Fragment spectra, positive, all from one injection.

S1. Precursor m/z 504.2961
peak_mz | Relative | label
444.275 | 999 | C26H38NO5+ (loss of C2H4O2)
98.060 | 651 | C5H8NO+
154.086 | 388 | C8H12NO2+
128.107 | 358 | C7H14NO+
110.096 | 281 | C7H12N+
180.139 | 212 | C11H18NO+
268.155 | 198 | C14H22NO4+
208.134 | 172 | C12H18NO2+
145.101 | 165 | C11H13+
356.259 | 162 | C23H34NO2+ (loss of C5H8O5)
159.117 | 146 | C12H15+
426.265 | 127 | C26H36NO4+ (loss of C2H6O3)
157.101 | 124 | C12H13+
133.101 | 111 | C10H13+
93.070 | 106 | C7H9+
81.070 | 103 | C6H9+
99.044 | 100 | C5H7O2+
185.133 | 98 | C14H17+
400.286 | 98 | C25H38NO3+ (loss of C3H4O4)
107.086 | 95 | C8H11+
105.070 | 87 | C8H9+
147.117 | 87 | C11H15+
95.049 | 86 | C6H7O+
69.070 | 82 | C5H9+
171.117 | 81 | C13H15+
119.086 | 79 | C9H11+
382.275 | 75 | C25H36NO2+ (loss of C3H6O5)
173.133 | 72 | C13H17+
Best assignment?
Likely formula C28H41NO7 ([M+H]+, ion C28H42NO7+). Retention 7.5 min.
Ranked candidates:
CC(=O)OC(C)C=CC(=O)NC1CC(C)C(CC=C(C)C=CC2OC3(CC3)CC3(CO3)C2O)OC1C as [M+H]+, p=0.18
Spliceostatin B, C=C1CC(C=CC(C)=CCC2OC(C)C(NC(=O)C=CC(C)OC(C)=O)CC2C)OC(CC(=O)O)C1 as [M+H]+, p=0.09
COC1(C)CC2(CO2)C(O)C(C=CC(C)=CCC2OC(C)C(NC(=O)C=CC(C)OC(C)=O)CC2C)O1 as [M+H-H2O]+, p=0.03
not listed, p=0.70

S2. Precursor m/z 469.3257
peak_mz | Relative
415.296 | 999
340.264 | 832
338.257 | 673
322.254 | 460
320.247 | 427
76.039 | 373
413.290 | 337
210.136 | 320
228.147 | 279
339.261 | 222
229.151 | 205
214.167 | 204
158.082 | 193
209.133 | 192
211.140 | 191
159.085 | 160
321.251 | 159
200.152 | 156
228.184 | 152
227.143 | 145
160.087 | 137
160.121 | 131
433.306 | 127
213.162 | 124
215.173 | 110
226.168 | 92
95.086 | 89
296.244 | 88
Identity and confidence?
Small ions: 160.087 C9H10N3+, 158.082 C7H12NO3+, 95.086 C7H11+, 76.039 C2H6NO2+. No confident formula. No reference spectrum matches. Retention 7.5 min.

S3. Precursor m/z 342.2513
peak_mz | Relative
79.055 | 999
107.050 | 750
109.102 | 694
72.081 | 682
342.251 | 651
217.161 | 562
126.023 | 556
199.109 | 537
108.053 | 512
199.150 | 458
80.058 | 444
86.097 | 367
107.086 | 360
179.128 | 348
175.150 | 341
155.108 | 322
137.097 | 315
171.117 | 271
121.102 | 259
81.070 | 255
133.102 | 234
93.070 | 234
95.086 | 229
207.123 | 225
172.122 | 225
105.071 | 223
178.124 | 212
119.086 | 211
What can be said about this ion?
Small ions: 109.102 C8H13+, 107.086 C8H11+, 107.050 C7H7O+, 105.071 C8H9+, 95.086 C7H11+, 93.070 C7H9+, 86.097 C5H12N+, 81.070 C6H9+, 79.055 C6H7+, 72.081 C4H10N+. Possible markers: 86.097 (leucine or isoleucine immonium). No confident formula. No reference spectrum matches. Retention 7.6 min.

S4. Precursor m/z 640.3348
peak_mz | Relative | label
229.155 | 999 | C11H21N2O3+
193.097 | 757 | C10H13N2O2+
350.150 | 639 | C20H20N3O3+
226.123 | 585 | C15H16NO+
165.102 | 436 | C9H13N2O+
262.155 | 433 | C14H20N3O2+
578.295 | 364 | 
375.239 | 321 | 
183.149 | 185 | C10H19N2O+
281.093 | 129 | C16H13N2O3+
290.150 | 124 | C15H20N3O3+
355.165 | 119 | C20H23N2O4+
84.081 | 114 | C5H10N+
394.177 | 109 | C22H24N3O4+
337.154 | 104 | C20H21N2O3+
311.140 | 76 | C18H19N2O3+
421.245 | 70 | C21H33N4O5+
367.209 | 70 | C15H31N2O8+
403.237 | 67 | C26H31N2O2+
137.023 | 63 | C7H5O3+
86.096 | 50 | C5H12N+
254.116 | 46 | 
509.235 | 46 | 
160.076 | 45 | C10H10NO+
116.071 | 42 | C5H10NO2+
214.087 | 42 | C13H12NO2+
127.087 | 37 | 
327.170 | 36 | 
Annotation?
Ion formula probably C33H46N5O8+. Retention 7.5 min.

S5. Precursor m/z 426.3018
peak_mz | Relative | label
98.060 | 999 | C5H8NO+
266.175 | 739 | C15H24NO3+ (loss of C12H16)
90.055 | 606 | C3H8NO2+
265.171 | 280 | 
154.087 | 261 | C8H12NO2+
157.101 | 235 | C12H13+
312.115 | 234 | 
145.101 | 227 | C11H13+
209.134 | 224 | C16H17+
107.086 | 209 | C8H11+
172.097 | 207 | C8H14NO3+
70.065 | 193 | C4H8N+
86.097 | 181 | C5H12N+
213.164 | 180 | C16H21+
159.117 | 175 | C12H15+
93.070 | 173 | C7H9+
337.254 | 170 | C24H33O+ (loss of C3H7NO2)
283.149 | 169 | 
204.085 | 168 | 
133.101 | 164 | C10H13+
319.243 | 160 | C24H31+ (loss of C3H9NO3)
95.086 | 158 | C7H11+
227.144 | 156 | C16H19O+ (loss of C11H21NO2)
109.101 | 154 | C8H13+
185.133 | 153 | C14H17+
72.081 | 139 | C4H10N+
110.097 | 138 | C7H12N+
355.284 | 136 | 
Identity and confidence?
Ion formula probably C27H40NO3+. This scan alone may not settle the call. Retention 7.5 min.

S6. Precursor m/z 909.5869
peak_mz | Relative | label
430.296 | 999 | C26H40NO4+
412.285 | 492 | C26H38NO3+
337.252 | 291 | C24H33O+
209.132 | 119 | C16H17+
319.243 | 116 | C24H31+
426.265 | 109 | C26H36NO4+
448.304 | 68 | C26H42NO5+
227.144 | 62 | C16H19O+
355.264 | 46 | C24H35O2+
466.317 | 46 | C26H44NO6+
351.230 | 46 | 
158.081 | 44 | C7H12NO3+
159.117 | 39 | 
213.164 | 37 | 
430.364 | 36 | 
333.221 | 34 | 
199.149 | 33 | 
229.159 | 30 | 
223.148 | 30 | 
241.159 | 30 | 
318.207 | 29 | 
444.277 | 24 | 
Annotation?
Ion formula probably C52H81N2O11+. This ion alone may not settle the call. Retention 7.4 min.

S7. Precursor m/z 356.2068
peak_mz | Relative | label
268.155 | 999 | C14H22NO4+ (loss of C4H8O2)
98.060 | 937 | 
310.119 | 334 | 
153.091 | 318 | C9H13O2+
213.066 | 234 | 
107.086 | 219 | C8H11+
185.071 | 210 | 
125.096 | 168 | C8H13O+
93.070 | 160 | C7H9+
97.065 | 130 | C6H9O+
264.113 | 129 | 
135.080 | 89 | C9H11O+
338.113 | 86 | 
111.080 | 79 | C7H11O+
152.107 | 77 | C9H14NO+
99.044 | 74 | C5H7O2+
292.109 | 74 | 
250.144 | 71 | C14H20NO3+ (loss of C4H10O3)
81.070 | 59 | C6H9+
126.022 | 52 | 
110.096 | 52 | 
171.102 | 50 | C9H15O3+ (loss of C9H15NO3)
69.070 | 50 | C5H9+
231.174 | 47 | C16H23O+ (loss of C2H7NO5)
109.101 | 46 | C8H13+
189.164 | 35 | 
170.118 | 35 | 
95.086 | 31 | 
Identity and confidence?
Ion formula probably C18H30NO6+. The call may need more than this one scan. Retention 7.6 min.

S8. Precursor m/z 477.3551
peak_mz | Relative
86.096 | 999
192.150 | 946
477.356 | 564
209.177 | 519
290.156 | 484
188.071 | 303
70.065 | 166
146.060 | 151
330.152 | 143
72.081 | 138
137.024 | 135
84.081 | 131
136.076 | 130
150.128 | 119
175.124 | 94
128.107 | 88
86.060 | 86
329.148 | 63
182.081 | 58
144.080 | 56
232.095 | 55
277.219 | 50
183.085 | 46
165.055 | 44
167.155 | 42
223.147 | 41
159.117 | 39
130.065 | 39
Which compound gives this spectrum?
Small ions: 150.128 C10H16N+, 136.076 C8H10NO+, 128.107 C7H14NO+, 86.096 C5H12N+, 86.060 C4H8NO+, 84.081 C5H10N+, 72.081 C4H10N+, 70.065 C4H8N+. Possible markers: 86.096 (leucine or isoleucine immonium), 70.065 (proline immonium). No confident formula. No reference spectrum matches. Retention 7.6 min.

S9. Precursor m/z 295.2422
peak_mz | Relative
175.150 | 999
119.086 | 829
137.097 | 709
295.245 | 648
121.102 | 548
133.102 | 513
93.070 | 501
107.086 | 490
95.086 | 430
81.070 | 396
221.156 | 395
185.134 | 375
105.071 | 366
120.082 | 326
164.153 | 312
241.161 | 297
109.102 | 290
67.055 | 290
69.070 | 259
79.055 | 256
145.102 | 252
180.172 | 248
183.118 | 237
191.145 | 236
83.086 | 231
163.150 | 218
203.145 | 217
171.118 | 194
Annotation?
Small ions: 109.102 C8H13+, 107.086 C8H11+, 105.071 C8H9+, 95.086 C7H11+, 93.070 C7H9+, 83.086 C6H11+, 81.070 C6H9+, 79.055 C6H7+, 69.070 C5H9+, 67.055 C5H7+. No confident formula. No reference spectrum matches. Retention 7.5 min.

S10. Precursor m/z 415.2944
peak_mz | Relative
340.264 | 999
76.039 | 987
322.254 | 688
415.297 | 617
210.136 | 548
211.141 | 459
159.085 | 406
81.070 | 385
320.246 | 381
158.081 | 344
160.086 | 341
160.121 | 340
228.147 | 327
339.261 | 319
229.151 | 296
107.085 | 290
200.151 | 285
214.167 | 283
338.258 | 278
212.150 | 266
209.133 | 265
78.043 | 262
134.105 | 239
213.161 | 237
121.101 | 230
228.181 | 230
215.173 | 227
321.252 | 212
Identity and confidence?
Small ions: 158.081 C7H12NO3+, 121.101 C9H13+, 107.085 C8H11+, 81.070 C6H9+, 76.039 C2H6NO2+. No confident formula. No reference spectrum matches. Retention 7.5 min.

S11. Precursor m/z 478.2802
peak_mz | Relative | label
248.165 | 999 | C15H22NO2+
202.159 | 285 | C14H20N+
120.080 | 121 | C8H10N+
478.281 | 112 | C26H40NO7+ precursor
98.060 | 89 | C5H8NO+
335.238 | 80 | C24H31O+ (loss of C2H9NO6)
126.022 | 64 | 
283.243 | 59 | C21H31+ (loss of C5H9NO7)
320.185 | 57 | C18H26NO4+ (loss of C8H14O3)
157.101 | 49 | C12H13+
284.246 | 48 | 
105.070 | 46 | C8H9+
70.065 | 35 | 
208.133 | 35 | 
166.086 | 34 | 
145.101 | 34 | 
131.085 | 29 | 
121.101 | 29 | 
201.163 | 29 | 
253.197 | 28 | 
136.075 | 28 | 
109.101 | 28 | 
137.023 | 27 | 
95.085 | 27 | 
147.117 | 26 | 
107.085 | 26 | 
119.086 | 26 | 
154.086 | 26 | 
What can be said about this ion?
Ion formula probably C26H40NO7+. This scan alone may not settle the call. Retention 7.6 min.

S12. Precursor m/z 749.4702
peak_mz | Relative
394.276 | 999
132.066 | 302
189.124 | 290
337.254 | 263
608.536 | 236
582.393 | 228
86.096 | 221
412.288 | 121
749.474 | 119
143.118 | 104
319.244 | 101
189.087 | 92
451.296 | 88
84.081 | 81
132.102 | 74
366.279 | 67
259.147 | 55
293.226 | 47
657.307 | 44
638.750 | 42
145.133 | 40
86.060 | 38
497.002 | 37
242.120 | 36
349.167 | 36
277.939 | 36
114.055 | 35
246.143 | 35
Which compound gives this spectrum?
Small ions: 143.118 C7H15N2O+, 132.102 C6H14NO2+, 132.066 C5H10NO3+, 86.096 C5H12N+, 84.081 C5H10N+. Possible markers: 86.096 (leucine or isoleucine immonium). No confident formula. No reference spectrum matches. Retention 7.6 min.

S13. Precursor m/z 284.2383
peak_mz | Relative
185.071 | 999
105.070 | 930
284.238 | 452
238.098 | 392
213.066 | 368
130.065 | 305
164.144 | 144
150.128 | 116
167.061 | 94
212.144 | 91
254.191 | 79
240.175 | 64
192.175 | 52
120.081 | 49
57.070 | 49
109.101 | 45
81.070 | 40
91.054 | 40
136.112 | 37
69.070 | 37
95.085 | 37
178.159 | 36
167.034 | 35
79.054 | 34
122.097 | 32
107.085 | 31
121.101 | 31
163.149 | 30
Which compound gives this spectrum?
Small ions: 164.144 C11H18N+, 150.128 C10H16N+, 130.065 C9H8N+, 105.070 C8H9+. Possible markers: 130.065 (indole methylene). No confident formula. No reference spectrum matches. Retention 7.6 min.

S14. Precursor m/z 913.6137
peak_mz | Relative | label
412.285 | 999 | C26H38NO3+
413.288 | 959 | C23H41O6+
430.296 | 418 | C26H40NO4+
337.252 | 413 | C24H33O+
431.299 | 390 | C23H43O7+
338.256 | 332 | C19H34N2O3+•
319.242 | 186 | C24H31+
448.306 | 130 | C26H42NO5+
320.246 | 122 | C19H32N2O2+•
449.309 | 118 | C33H39N+•
209.132 | 87 | C16H17+
158.081 | 79 | C7H12NO3+
227.143 | 69 | C16H19O+
213.163 | 64 | C16H21+
466.316 | 42 | C26H44NO6+
467.319 | 39 | 
227.180 | 37 | 
210.136 | 36 | 
199.148 | 29 | 
241.195 | 29 | 
228.147 | 29 | 
214.167 | 27 | 
159.116 | 26 | 
211.148 | 23 | 
225.163 | 21 | 
What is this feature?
Tentatively CC(CCC(=O)NCC(=O)OC1CCC2(C)C(C1)CC(O)C1C2CC(O)C2(C)C(C(C)CCC(=O)NCC(=O)O)CCC12)C1CCC2C3C(O)CC4CC(O)CCC4(C)C3CC(O)C12C (C52H84N2O11, [M+H]+). Retention 7.5 min.
Ranked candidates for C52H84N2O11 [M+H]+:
CC(CCC(=O)NCC(=O)OC1CCC2(C)C(C1)CC(O)C1C2CC(O)C2(C)C(C(C)CCC(=O)NCC(=O)O)CCC12)C1CCC2C3C(O)CC4CC(O)CCC4(C)C3CC(O)C12C, p=0.61
not listed, p=0.39

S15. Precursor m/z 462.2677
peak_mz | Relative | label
126.022 | 999 | C2H8NO3S+
337.253 | 527 | C24H33O+ (loss of C2H7NO3S)
208.064 | 344 | C7H14NO4S+
199.148 | 325 | C15H19+
213.164 | 323 | C16H21+
319.243 | 298 | C24H31+ (loss of C2H9NO4S)
120.081 | 287 | C8H10N+
132.066 | 283 | C5H10NO3+
462.266 | 269 | C26H40NO4S+ precursor
159.117 | 267 | C12H15+
185.133 | 246 | C14H17+
209.133 | 183 | C16H17+
227.143 | 153 | C16H19O+
161.133 | 153 | C12H17+
81.070 | 124 | C6H9+
227.180 | 117 | C17H23+
145.101 | 115 | C11H13+
147.117 | 113 | C11H15+
241.195 | 106 | C18H25+
105.070 | 106 | C8H9+
131.086 | 105 | C10H11+
211.148 | 97 | C16H19+
107.086 | 95 | C8H11+
133.101 | 94 | C10H13+
157.101 | 87 | C12H13+
187.148 | 85 | C14H19+
173.133 | 85 | C13H17+
95.086 | 83 | C7H11+
What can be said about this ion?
Ion formula probably C26H40NO4S+. Retention 7.5 min.

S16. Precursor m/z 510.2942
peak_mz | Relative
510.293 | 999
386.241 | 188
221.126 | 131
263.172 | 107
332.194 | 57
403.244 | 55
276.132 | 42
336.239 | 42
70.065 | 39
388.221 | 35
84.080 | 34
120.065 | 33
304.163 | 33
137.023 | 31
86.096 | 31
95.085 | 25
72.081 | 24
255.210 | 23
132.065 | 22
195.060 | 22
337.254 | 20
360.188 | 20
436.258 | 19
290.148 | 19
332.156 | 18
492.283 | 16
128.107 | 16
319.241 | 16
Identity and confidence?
Small ions: 132.065 C5H10NO3+, 128.107 C7H14NO+, 120.065 C4H10NO3+, 86.096 C5H12N+, 84.080 C5H10N+, 72.081 C4H10N+, 70.065 C4H8N+. Possible markers: 86.096 (leucine or isoleucine immonium), 84.080 (lysine or pipecolate immonium), 70.065 (proline immonium). No confident formula. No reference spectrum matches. Retention 7.6 min.

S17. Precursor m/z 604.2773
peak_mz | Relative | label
297.161 | 999 | 
314.188 | 954 | C20H26O3+•
222.125 | 710 | 
84.081 | 615 | C5H10N+
269.094 | 439 | C18H11N3+•
323.140 | 355 | C19H19N2O3+
468.262 | 307 | 
137.024 | 229 | C7H5O3+
340.167 | 215 | 
89.060 | 211 | 
128.071 | 200 | C6H10NO2+
129.102 | 159 | C6H13N2O+
450.248 | 137 | 
305.129 | 135 | C19H17N2O2+
133.086 | 122 | 
515.197 | 116 | 
86.096 | 110 | C5H12N+
205.098 | 96 | C11H13N2O2+
322.156 | 95 | C19H20N3O2+
173.093 | 95 | C7H13N2O3+
127.086 | 92 | C6H11N2O+
291.098 | 88 | C14H15N2O5+
446.217 | 79 | 
269.127 | 77 | 
132.066 | 77 | C5H10NO3+
126.022 | 77 | 
263.105 | 75 | 
136.039 | 73 | C7H6NO2+
Identity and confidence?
Ion formula probably C32H38N5O7+. Retention 7.5 min.
Ranked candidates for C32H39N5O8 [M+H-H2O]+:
Cc1cc(=O)oc2cc(NC(=O)C(CCCCN)NC(=O)C(Cc3ccccc3)NC(=O)C(C)NC(=O)CCC(=O)O)ccc12, p=0.15
not listed, p=0.85

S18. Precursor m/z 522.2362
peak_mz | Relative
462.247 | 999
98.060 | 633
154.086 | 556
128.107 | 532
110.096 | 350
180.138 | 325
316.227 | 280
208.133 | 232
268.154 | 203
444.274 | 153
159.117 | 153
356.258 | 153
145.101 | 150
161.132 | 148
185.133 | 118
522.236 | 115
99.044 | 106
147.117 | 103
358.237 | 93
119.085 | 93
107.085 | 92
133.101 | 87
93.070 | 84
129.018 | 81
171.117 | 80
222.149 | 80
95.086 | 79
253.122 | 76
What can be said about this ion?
Small ions: 171.117 C13H15+, 161.132 C12H17+, 159.117 C12H15+, 154.086 C8H12NO2+, 147.117 C11H15+, 145.101 C11H13+, 133.101 C10H13+, 129.018 C5H5O4+, 128.107 C7H14NO+, 119.085 C9H11+, 110.096 C7H12N+, 107.085 C8H11+, 99.044 C5H7O2+, 98.060 C5H8NO+, 95.086 C7H11+, 93.070 C7H9+. Tentative formulas, best first: C23H40NO10S+ 0.21. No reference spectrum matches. Retention 7.5 min.

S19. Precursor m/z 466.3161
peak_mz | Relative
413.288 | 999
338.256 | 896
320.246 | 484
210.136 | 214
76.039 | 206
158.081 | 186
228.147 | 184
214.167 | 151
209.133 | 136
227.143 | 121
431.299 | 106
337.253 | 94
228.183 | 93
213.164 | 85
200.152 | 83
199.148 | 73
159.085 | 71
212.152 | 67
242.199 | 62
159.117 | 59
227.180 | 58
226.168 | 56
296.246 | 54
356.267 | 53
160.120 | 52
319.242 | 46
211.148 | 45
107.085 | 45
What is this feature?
The ion is C26H44NO6+. Retention 7.5 min.

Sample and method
Species: Burkholderia
Acquired on: Orbitrap ID-X
Preparation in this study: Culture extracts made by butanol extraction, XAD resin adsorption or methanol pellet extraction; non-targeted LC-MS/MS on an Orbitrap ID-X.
Medium: 2S4G
Method: Orbitrap ID-X LC-MS/MS
Extract: butanol
Title: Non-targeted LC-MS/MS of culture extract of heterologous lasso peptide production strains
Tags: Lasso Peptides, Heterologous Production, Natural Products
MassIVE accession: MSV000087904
